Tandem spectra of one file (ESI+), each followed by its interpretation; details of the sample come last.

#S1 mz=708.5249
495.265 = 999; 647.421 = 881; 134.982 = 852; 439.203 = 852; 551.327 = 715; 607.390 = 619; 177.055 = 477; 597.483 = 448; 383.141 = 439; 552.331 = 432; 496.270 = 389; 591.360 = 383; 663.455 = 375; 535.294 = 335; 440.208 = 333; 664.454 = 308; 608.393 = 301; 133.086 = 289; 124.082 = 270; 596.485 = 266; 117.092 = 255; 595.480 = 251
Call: No confident formula. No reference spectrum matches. RT 383 s.

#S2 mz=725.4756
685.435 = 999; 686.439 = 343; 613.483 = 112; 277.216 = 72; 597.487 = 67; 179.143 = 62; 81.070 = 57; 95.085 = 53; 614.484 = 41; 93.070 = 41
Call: Low-mass fragments fit 95.085 C7H11+, 81.070 C6H9+. No confident formula. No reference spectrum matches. RT 347 s.

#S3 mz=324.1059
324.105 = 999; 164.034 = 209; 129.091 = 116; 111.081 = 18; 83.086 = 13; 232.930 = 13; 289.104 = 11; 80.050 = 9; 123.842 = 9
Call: Ion C13H19NNaO7+, likely [M+Na]+ of C13H19NO7; structure open. Another ion of the same compound would help confirm this. Confidence 0.89. RT 100 s.
Peak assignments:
  m/z 80.050 C5H6N+
  m/z 83.086 C6H11+
  m/z 111.081 C7H11O+
  m/z 129.091 C7H13O2+
  m/z 164.034 C8H6NO3+
  m/z 324.105 C13H19NNaO7+ (precursor)

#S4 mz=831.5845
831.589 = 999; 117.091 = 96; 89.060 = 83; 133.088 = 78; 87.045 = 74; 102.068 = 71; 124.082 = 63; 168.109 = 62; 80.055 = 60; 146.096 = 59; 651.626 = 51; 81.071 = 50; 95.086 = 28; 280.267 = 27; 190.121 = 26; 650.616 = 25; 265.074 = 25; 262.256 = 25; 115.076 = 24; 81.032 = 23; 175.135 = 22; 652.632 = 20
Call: Low-mass fragments fit 146.096 C10H12N+, 117.091 C6H13O2+, 115.076 C6H11O2+, 95.086 C7H11+, 81.071 C6H9+. No confident formula. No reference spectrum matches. RT 401 s.

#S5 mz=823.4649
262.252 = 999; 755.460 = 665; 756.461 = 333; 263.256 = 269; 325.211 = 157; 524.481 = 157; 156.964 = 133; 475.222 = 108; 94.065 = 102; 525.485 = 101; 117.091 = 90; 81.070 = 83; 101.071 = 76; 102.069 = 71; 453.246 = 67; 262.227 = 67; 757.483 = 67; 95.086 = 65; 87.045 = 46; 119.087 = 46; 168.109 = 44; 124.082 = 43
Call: Low-mass fragments fit 117.091 C6H13O2+, 101.071 C4H9N2O+, 94.065 C6H8N+, 81.070 C6H9+. No confident formula. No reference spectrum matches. RT 403 s.

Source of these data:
Source: Zea mays with Bacillus subtilis
Acquired on: Q-Exactive
Preparation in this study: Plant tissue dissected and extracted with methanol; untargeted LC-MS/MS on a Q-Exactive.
Extract: methanol
Material: corn plant tissue
Treatment: Bacillus subtilis inoculation
Data set: Corn-Bacillus Interaction V
